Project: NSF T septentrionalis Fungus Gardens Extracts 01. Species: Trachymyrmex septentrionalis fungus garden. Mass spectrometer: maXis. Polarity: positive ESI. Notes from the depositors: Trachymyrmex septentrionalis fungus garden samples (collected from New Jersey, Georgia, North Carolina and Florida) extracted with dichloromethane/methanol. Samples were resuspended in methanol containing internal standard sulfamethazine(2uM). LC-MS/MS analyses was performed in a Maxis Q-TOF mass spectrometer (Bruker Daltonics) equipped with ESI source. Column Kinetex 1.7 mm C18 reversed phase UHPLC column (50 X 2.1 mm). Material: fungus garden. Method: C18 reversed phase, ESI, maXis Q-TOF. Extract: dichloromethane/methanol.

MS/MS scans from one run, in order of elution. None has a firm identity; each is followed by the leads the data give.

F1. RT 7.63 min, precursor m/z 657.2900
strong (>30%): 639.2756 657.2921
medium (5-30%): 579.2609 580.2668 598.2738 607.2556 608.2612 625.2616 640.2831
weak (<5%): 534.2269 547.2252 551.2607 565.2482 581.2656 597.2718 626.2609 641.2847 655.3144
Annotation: Best ion formula, uncertain: C36H41N4O8+. A better scan would help confirm this.

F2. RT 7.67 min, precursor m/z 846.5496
strong (>30%): 184.0739 [C5H15NO4P+]
medium (5-30%): 299.2576 [C18H35O3+] 322.0919 [C15H16NO7+] 387.2227 411.3781 414.3759 480.1069 508.2653 [C23H43NO9P+] 553.2164 568.3121 607.2495 613.1892 698.4600 720.5307 [C42H75NO6P+] 778.5397 799.4822 808.0178 846.5583 [C44H81NO12P+ (precursor)]
Annotation: Best ion formula, uncertain: C44H81NO12P+. Confidence 0.76.

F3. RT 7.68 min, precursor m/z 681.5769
strong (>30%): 349.2841 [C21H37N2O2+] 367.2933 385.3056 [C21H41N2O4+] 403.3166 [C21H43N2O5+] 681.5741 [C40H77N2O6+ (precursor)]
medium (5-30%): 261.2556 279.2639 321.2906 [C20H37N2O+] 339.3000 [C20H39N2O2+] 350.2746 368.2804 [C21H38NO4+] 386.3051 404.3219 411.3552 412.3675 563.5024 [C36H67O4+] 645.5557 [C40H73N2O4+] 663.5639 [C40H75N2O5+]
Annotation: C40H77N2O6+; most likely C40H76N2O6 as [M+H]+. No structure assigned. Class: Carboxylic acids and derivatives. Confidence 0.86.

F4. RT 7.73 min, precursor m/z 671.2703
strong (>30%): 489.1967 520.2088 521.2112 538.2205
medium (5-30%): 368.2736 385.3074 386.3120 397.3384 479.2022 507.1994 522.2180 [C35H28N3O2+] 523.2007 [C35H27N2O3+] 582.2621 [C34H36N3O6+] 603.2237 [C35H31N4O6+] 635.2450 636.2512 653.2603 [C36H37N4O8+] 669.5699
Annotation: Best ion formula, uncertain: C36H39N4O9+. A better scan would help confirm this. Confidence 0.71.

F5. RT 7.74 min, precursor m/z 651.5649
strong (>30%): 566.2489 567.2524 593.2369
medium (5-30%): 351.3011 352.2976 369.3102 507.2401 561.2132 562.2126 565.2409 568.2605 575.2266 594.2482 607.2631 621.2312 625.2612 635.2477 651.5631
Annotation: The ion is C39H75N2O5+. A better scan would help confirm this. Some main peaks are unassigned, so the spectrum may be mixed.

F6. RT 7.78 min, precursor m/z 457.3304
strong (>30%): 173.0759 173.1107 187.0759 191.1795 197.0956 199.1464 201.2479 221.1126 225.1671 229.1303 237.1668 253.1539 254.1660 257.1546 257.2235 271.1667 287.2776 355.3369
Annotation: Best ion formula, uncertain: C29H45O4+.

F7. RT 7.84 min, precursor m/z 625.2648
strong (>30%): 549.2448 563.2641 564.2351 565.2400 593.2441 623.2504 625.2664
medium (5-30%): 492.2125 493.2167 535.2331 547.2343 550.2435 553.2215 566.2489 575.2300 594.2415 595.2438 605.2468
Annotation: Best ion formula, uncertain: C35H37N4O7+.

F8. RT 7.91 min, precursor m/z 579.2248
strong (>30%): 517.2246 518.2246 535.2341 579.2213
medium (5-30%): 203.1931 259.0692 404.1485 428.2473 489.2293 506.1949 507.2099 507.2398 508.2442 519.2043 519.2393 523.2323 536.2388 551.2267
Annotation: Mass differences fit CO2 to 535.2341, C2H4O2 to 519.2043. No formula scored well. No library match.

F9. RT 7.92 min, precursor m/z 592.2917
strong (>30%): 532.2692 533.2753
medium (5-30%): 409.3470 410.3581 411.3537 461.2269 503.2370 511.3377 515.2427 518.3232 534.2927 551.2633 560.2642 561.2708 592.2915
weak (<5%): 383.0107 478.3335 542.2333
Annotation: Mass differences fit CH4O to 560.2642, C2H4O2 to 532.2692. No formula scored well. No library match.

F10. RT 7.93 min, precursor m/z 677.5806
strong (>30%): 349.2846 [C21H37N2O2+] 385.3071 [C21H41N2O4+] 403.3175 [C21H43N2O5+] 563.5046 [C36H67O4+]
medium (5-30%): 339.3008 [C20H39N2O2+] 350.2742 359.2962 367.2895 368.2836 [C24H36N2O+•] 377.3150 [C23H41N2O2+] 378.3136 [C24H42O3+•] 386.2897 [C21H40NO5+] 395.3191 397.3432 [C23H45N2O3+] 411.3634 577.5143 583.2229 645.5551 [C40H73N2O4+]
Annotation: Best ion formula, uncertain: C41H77N2O5+. A better scan would help confirm this. Confidence 0.70.

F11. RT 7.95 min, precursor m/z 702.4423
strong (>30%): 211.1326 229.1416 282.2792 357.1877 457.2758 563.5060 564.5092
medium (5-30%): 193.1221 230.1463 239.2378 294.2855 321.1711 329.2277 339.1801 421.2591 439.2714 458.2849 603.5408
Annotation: Best ion formula, uncertain: C36H64NO12+. A better scan would help confirm this.

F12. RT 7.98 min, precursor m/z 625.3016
strong (>30%): 491.2063 [C30H27N4O3+] 536.2425 [C34H34NO5+] 552.2744 [C35H38NO5+] 565.2809 [C34H37N4O4+] 623.2556 625.2993 [C36H41N4O6+ (precursor)]
medium (5-30%): 480.2542 [C32H34NO3+] 492.2147 519.2330 535.2371 [C34H33NO5+•] 537.2567 547.2347 [C33H31N4O4+] 548.2375 551.2589 553.2731 563.2283 [C33H31N4O5+] 566.2819 579.2493 [C35H35N2O6+]
Annotation: C36H41N4O6+; most likely C36H40N4O6 as [M+H]+. No structure assigned. A better scan would help confirm this. Confidence 0.70.
Structure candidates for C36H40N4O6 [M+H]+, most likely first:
5% COC(=O)CCC1=C(C)c2cc3[nH]c(cc3C)cc3[nH]c(cc4nc(cc1n2)C(CCC(=O)OC)=C4C)c(CCC(=O)OC)c3C
4% COC(=O)CCc1c2[nH]c(c1C)C=c1[nH]c(c(C)c1C(C)=O)=Cc1[nH]c(c(C)c1C(C)=O)C=c1[nH]c(c(CCC(=O)OC)c1C)=C2
4% CCC1=C(C)C2=CC3=C(C=CO)C(C)(O)C(=CC4=NC(=CC5=NC(=CC1=N2)C(C)=C5CCC(=O)OC)C(CCC(=O)OC)=C4C)N3
87% other

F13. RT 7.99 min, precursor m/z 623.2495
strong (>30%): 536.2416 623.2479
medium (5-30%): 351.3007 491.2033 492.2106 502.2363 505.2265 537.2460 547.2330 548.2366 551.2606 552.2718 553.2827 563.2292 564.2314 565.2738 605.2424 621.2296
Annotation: The ion is C35H35N4O7+. A better scan would help confirm this.

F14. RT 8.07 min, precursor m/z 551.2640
strong (>30%): 533.2552 [C32H37O7+] 551.2649
medium (5-30%): 256.1482 340.3251 461.2296 [C29H33O5+] 475.2144 478.2363 523.2653 534.2579 535.3766 536.2366 549.2628
weak (<5%): 322.0863 355.1388 [C17H23O8+] 433.2097 447.2039 524.2734 535.2535
Annotation: Best ion formula, uncertain: C32H39O8+. Confidence 0.81.

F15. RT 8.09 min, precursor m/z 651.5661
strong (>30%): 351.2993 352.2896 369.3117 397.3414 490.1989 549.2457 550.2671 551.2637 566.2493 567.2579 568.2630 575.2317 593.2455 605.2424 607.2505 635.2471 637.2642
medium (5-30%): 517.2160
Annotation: The ion is C39H75N2O5+. A better scan would help confirm this. Some main peaks are unassigned, so the spectrum may be mixed.

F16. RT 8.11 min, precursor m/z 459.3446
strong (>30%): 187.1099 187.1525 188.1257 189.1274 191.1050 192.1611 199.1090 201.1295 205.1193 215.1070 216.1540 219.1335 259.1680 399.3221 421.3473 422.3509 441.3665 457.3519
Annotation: Best ion formula, uncertain: C29H47O4+. A better scan would help confirm this.

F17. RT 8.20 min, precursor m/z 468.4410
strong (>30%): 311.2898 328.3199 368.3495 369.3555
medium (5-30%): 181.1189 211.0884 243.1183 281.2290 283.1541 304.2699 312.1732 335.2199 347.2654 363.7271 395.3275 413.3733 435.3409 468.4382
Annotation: Best ion formula, uncertain: C29H58NO3+. Some main peaks are unassigned, so the spectrum may be mixed.

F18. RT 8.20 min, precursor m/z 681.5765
strong (>30%): 349.2852 [C21H37N2O2+] 367.2943 [C21H39N2O3+] 385.3051 [C21H41N2O4+] 403.3155 [C21H43N2O5+] 679.4173 681.5765 [C40H77N2O6+ (precursor)]
medium (5-30%): 174.0784 235.2079 339.2985 350.2772 368.2810 386.3089 404.3170 411.3545 563.4965 [C31H67N2O6+] 663.5645 [C40H75N2O5+] 664.5555 679.4727
Annotation: C40H77N2O6+; most likely C40H76N2O6 as [M+H]+. No structure assigned. Confidence 0.85.

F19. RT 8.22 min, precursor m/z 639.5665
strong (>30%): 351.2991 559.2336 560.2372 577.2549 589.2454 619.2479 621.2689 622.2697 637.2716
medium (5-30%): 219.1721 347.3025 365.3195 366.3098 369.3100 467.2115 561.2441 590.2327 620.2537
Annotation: Best ion formula, uncertain: C38H75N2O5+. This ion alone may not settle the call. Some main peaks are unassigned, so the spectrum may be mixed.

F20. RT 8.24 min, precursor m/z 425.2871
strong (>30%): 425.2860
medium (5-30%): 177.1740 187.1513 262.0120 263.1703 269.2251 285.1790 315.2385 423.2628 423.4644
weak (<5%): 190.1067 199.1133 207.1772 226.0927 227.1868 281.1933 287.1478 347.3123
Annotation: Best ion formula, uncertain: C22H42NaO6+. This ion alone may not settle the call.

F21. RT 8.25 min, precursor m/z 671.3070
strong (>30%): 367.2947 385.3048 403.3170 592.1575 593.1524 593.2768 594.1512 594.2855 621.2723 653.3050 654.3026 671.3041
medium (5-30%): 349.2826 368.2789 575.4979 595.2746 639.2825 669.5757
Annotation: Best ion formula, uncertain: C37H43N4O8+.

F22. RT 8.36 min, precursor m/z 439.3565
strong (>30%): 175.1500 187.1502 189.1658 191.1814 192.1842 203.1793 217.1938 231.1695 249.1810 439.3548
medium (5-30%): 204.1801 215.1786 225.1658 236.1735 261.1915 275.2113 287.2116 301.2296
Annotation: The ion is C30H47O2+. Some main peaks are unassigned, so the spectrum may be mixed.

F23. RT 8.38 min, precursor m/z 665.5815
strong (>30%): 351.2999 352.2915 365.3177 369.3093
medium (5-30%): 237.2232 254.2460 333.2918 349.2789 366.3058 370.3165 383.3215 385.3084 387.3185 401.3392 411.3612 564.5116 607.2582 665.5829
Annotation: Best ion formula, uncertain: C40H77N2O5+.

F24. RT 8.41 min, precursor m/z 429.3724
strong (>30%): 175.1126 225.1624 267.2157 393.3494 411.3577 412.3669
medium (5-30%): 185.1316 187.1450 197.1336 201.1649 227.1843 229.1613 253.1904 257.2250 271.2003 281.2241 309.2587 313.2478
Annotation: The ion is C29H49O2+. Some main peaks are unassigned, so the spectrum may be mixed.

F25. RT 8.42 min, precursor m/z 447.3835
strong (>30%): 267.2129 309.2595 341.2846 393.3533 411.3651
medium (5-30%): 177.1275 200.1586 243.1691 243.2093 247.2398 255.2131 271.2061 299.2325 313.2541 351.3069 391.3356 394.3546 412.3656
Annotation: Best ion formula, uncertain: C29H51O3+. Some main peaks are unassigned, so the spectrum may be mixed.
